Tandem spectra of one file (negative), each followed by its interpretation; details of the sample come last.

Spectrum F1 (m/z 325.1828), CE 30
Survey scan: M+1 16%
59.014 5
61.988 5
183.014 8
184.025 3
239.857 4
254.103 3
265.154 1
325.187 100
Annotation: Best ion formula, uncertain: C18H29O3S-. This scan alone may not settle the call. Observed at 11.6 min.

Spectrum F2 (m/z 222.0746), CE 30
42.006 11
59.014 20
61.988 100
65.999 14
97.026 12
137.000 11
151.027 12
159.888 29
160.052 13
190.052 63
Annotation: Candidate ion formulas, none certain: C11H12NO4- 0.59. Assuming C11H12NO4-: peaks explained: 190.052 C10H8NO3-, 59.014 C2H3O2-. The spectrum may be mixed. Observed at 11.0 min.

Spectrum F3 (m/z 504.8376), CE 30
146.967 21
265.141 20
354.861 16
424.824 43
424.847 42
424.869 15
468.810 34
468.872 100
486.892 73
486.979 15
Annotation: No annotation. The spectrum may be mixed. Observed at 10.3 min.

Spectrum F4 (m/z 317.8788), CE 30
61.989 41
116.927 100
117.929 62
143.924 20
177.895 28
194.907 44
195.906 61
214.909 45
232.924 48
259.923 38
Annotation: Not annotated. Observed at 10.8 min.

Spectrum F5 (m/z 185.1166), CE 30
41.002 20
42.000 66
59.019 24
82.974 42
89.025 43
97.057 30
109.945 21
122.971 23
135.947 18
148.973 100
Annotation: Small ions: 41.002 C2HO-. The spectrum may be mixed. Observed at 11.6 min.

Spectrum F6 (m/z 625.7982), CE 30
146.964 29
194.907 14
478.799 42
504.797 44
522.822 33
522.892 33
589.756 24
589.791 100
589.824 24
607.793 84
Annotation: Losses from the precursor: H2O to 607.793, HCl to 589.824. Observed at 10.5 min.

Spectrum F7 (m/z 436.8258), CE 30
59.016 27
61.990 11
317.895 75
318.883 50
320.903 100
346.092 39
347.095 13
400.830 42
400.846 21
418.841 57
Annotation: Small ions: 59.016 C2H3O2-. The spectrum may be mixed. Observed at 10.4 min.

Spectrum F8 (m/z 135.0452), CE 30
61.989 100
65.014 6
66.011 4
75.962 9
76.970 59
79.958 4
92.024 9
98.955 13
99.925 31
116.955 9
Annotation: Best ion formula, uncertain: C8H7O2-. Some main peaks are unassigned, so the spectrum may be mixed. The spectrum may be mixed. Observed at 11.7 min.

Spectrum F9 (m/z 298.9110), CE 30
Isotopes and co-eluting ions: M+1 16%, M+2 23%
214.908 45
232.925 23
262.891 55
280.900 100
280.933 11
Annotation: Likely inorganic or metal-containing ion. This scan alone may not settle the call. Observed at 10.3 min.

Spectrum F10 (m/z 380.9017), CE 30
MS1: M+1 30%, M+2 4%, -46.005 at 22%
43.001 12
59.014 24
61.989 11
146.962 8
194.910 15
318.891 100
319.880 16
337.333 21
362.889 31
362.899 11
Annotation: Likely inorganic or metal-containing ion. Observed at 11.3 min.

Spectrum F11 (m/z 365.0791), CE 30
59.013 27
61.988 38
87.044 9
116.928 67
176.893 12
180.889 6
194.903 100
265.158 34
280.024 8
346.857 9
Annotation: Small ions: 87.044 C4H7O2-, 59.013 C2H3O2-. The spectrum may be mixed. Observed at 11.1 min.

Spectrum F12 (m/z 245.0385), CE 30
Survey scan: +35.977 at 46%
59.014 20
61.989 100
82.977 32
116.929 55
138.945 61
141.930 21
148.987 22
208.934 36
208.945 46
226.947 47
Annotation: Small ions: 59.014 C2H3O2-. Observed at 11.8 min.

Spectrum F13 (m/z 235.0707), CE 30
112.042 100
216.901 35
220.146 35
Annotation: Best ion formula, uncertain: C11H11N2O4-. Some main peaks are unassigned, so the spectrum may be mixed. The spectrum may be mixed. Observed at 10.3 min.

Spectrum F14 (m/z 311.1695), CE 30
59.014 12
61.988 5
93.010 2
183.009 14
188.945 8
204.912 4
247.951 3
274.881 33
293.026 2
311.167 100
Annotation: Ion formula C17H27O3S-; adduct and structure open. This scan alone may not settle the call. The spectrum may be mixed. Observed at 10.7 min.

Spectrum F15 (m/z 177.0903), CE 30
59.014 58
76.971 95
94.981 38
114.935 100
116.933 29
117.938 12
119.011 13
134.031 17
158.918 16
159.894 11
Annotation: Small ions: 59.014 C2H3O2-. The spectrum may be mixed. Observed at 11.2 min.

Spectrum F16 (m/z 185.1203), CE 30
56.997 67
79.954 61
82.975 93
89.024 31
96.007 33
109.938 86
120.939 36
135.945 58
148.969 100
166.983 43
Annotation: Unassigned. The spectrum may be mixed. Observed at 11.9 min.

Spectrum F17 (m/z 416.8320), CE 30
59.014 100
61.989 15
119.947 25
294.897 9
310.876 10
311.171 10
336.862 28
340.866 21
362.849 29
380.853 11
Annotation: Small ions: 59.014 C2H3O2-. The spectrum may be mixed. Observed at 10.5 min.

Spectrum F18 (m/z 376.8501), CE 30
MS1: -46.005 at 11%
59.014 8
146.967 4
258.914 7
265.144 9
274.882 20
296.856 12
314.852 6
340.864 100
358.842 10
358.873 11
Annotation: Losses from the precursor: H2O to 358.842. Small ions: 59.014 C2H3O2-. Observed at 10.6 min.

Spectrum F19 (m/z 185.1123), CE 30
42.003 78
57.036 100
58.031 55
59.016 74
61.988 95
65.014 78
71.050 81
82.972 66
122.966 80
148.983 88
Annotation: No confident match or formula. The spectrum may be mixed. Observed at 11.6 min.

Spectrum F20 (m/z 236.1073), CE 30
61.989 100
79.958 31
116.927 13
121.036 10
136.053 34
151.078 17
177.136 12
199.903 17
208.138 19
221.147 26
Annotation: Candidate ion formulas, none certain: C8H18N3O3S- 0.13. Observed at 12.0 min.

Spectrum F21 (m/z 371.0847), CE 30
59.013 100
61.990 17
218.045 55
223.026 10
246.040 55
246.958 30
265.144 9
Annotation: Small ions: 59.013 C2H3O2-. Candidate ion formulas, none certain: C14H19N4O4S2- 0.12. The spectrum may be mixed. Observed at 10.6 min.

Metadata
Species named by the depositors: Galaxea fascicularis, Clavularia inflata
Instrument: ABI Sciex 6600 TripleTOF
Preparation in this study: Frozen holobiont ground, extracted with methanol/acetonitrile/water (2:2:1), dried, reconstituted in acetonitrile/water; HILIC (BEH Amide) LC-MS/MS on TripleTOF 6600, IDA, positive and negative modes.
Treatment: control (27 °C)
Material: whole coral holobiont
Time: 72 h
Method: HILIC, negative mode
Title: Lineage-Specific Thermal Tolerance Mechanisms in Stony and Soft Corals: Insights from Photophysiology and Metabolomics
